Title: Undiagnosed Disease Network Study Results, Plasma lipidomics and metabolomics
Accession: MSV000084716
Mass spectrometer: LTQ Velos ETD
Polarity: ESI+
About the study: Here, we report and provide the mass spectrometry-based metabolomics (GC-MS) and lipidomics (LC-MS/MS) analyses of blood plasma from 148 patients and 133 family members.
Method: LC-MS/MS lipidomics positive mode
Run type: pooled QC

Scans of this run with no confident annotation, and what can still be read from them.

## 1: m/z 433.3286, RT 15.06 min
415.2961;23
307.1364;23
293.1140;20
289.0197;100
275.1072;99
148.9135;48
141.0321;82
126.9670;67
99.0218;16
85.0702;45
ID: Ion formula probably C27H45O4+. This scan alone may not settle the call. Much of the strong signal is not assigned to this ion.

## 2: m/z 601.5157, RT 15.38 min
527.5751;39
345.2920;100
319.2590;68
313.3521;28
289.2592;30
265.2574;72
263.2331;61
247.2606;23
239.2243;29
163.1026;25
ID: Ion formula probably C39H69O4+. This scan alone may not settle the call.

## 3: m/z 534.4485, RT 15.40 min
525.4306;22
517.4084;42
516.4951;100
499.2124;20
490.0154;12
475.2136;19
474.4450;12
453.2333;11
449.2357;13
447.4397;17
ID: Ion formula probably C33H60NO4+. Much of the strong signal is not assigned to this ion.

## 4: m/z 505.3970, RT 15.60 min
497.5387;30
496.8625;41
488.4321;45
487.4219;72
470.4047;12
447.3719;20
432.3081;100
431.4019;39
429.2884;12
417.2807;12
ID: Ion formula probably C30H53N2O4+.

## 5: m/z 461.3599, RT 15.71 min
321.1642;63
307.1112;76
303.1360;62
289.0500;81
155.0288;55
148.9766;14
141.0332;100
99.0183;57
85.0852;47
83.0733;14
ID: Ion formula C29H49O4+; adduct and structure open. This scan alone may not settle the call. Much of the strong signal is not assigned to this ion.

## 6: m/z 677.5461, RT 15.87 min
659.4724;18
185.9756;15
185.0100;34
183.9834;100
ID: Reads as inorganic or metal-containing ion. This scan alone may not settle the call.

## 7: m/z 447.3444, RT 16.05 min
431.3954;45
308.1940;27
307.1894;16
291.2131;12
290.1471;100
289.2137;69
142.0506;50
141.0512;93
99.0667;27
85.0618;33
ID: Ion formula probably C28H47O4+. Much of the strong signal is not assigned to this ion.

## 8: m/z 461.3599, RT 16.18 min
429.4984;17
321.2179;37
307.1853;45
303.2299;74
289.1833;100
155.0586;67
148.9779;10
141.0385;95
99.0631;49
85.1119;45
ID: Ion formula probably C29H49O4+. This scan alone may not settle the call. Much of the strong signal is not assigned to this ion.

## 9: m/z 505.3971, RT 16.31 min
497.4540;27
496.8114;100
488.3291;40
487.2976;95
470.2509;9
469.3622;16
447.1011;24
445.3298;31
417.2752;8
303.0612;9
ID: Ion formula probably C30H53N2O4+. This scan alone may not settle the call. Much of the strong signal is not assigned to this ion.

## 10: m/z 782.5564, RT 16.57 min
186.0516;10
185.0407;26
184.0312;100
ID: A weak lead: PC 36:5, C44H78NO8P, [M+H]+. What was isolated is the M+2 isotope of that ion.

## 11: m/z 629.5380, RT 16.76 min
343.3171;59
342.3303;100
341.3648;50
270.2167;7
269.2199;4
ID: Ion formula probably C41H71O4+. What was isolated is the M+2 isotope of that ion.

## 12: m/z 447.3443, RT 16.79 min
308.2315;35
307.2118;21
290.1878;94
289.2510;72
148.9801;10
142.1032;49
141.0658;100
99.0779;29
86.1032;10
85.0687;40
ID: Ion formula probably C28H47O4+. Much of the strong signal is not assigned to this ion.

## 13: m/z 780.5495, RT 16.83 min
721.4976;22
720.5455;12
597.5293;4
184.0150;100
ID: A weak lead: PC 36:5, C44H78NO8P, [M+H]+. This scan alone may not settle the call.
Fragment ions: 184.0150 = C7H7NO3P+

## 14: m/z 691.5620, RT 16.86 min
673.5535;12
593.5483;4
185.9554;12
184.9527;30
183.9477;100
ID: Reads as inorganic or metal-containing ion.

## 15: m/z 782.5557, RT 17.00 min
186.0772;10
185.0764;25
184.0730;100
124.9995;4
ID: A weak lead: PC 36:5, C44H78NO8P, [M+H]+. What was isolated is the M+2 isotope of that ion.

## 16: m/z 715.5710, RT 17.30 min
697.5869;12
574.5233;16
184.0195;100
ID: Ion formula probably C40H80N2O6P+. This scan alone may not settle the call.

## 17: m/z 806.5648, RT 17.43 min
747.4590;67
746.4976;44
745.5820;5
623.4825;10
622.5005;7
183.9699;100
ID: Ion formula probably C46H81NO8P+. This scan alone may not settle the call. Much of the strong signal is not assigned to this ion.

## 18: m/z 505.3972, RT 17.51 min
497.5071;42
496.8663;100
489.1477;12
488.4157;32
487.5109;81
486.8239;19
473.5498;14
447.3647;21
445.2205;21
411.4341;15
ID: Ion formula probably C30H53N2O4+. This scan alone may not settle the call. Much of the strong signal is not assigned to this ion.

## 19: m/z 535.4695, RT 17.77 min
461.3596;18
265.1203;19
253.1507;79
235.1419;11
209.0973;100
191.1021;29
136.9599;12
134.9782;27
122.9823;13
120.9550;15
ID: Ion formula C34H63O4+; adduct and structure open. This scan alone may not settle the call.

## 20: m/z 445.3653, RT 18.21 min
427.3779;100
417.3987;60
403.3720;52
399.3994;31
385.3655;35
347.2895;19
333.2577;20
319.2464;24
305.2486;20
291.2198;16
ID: Ion formula C29H49O3+; adduct and structure open. This scan alone may not settle the call. Much of the strong signal is not assigned to this ion.

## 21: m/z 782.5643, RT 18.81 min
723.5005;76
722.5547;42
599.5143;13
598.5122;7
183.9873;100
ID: Ion formula probably C44H81NO8P+. This scan alone may not settle the call.

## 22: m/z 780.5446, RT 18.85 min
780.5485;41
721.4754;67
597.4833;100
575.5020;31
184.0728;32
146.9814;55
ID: C42H80NNaO8P+; most likely C42H80NO8P as [M+Na]+. No structure assigned. Class: Glycerophospholipids.
Fragment ions: 780.5485 = C42H80NNaO8P+ precursor; 721.4754 = C39H71NaO8P+ (C3H9N lost); 575.5020 = C37H67O4+; 146.9814 = C2H5NaO4P+

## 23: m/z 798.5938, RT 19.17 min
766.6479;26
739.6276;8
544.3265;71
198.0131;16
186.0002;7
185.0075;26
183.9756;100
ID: Ion formula C45H85NO8P+; adduct and structure open. This scan alone may not settle the call.

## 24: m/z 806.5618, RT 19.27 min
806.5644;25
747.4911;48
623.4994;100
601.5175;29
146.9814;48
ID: Probably PC 36:3, C44H82NO8P, as [M+Na]+.
Fragment ions: 806.5644 = C44H82NNaO8P+ precursor; 747.4911 = C41H73NaO8P+ (C3H9N lost); 601.5175 = C39H69O4+; 146.9814 = C2H5NaO4P+

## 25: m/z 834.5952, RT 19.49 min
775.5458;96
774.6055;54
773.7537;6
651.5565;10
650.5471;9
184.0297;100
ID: Ion formula probably C48H85NO8P+. This scan alone may not settle the call.

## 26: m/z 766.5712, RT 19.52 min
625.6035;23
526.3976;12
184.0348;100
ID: Ion formula probably C44H81NO7P+. This scan alone may not settle the call.

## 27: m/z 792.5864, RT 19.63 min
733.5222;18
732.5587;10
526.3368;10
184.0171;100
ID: Ion formula C46H83NO7P+; adduct and structure open. This scan alone may not settle the call.

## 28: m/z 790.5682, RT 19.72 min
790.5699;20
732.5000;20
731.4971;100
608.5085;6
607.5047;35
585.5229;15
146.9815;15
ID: C44H82NNaO7P+; most likely C44H82NO7P as [M+Na]+. No structure assigned. Class: Glycerophospholipids.
Fragment ions: 790.5699 = C44H82NNaO7P+ precursor; 731.4971 = C41H73NaO7P+ (C3H9N lost); 585.5229 = C39H69O3+; 146.9815 = C2H5NaO4P+

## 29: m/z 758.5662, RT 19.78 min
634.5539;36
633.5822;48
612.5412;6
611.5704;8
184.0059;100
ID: Ion formula probably C42H81NO8P+. This scan alone may not settle the call.

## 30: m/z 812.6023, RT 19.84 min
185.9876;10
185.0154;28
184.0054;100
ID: Ion formula probably C46H85NO8P+. What was isolated is the M+2 isotope of that ion.

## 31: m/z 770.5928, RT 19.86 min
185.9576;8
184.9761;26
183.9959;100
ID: Ion formula probably C44H83NO7P+. What was isolated is the M+2 isotope of that ion.

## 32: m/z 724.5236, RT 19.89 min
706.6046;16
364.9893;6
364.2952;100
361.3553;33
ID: Ion formula C41H75NO7P+; adduct and structure open. Class: Glycerophospholipids. This scan alone may not settle the call.
Fragment ions: 364.2952 = C19H43NO3P+

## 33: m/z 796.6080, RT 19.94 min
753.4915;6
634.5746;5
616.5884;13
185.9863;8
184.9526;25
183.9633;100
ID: A weak lead: PC O-38:5, C46H84NO7P, [M+H]+. What was isolated is the M+2 isotope of that ion.

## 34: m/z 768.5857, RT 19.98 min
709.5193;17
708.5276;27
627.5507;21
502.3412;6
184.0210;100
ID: Ion formula probably C44H83NO7P+. This scan alone may not settle the call. Much of the strong signal is not assigned to this ion.
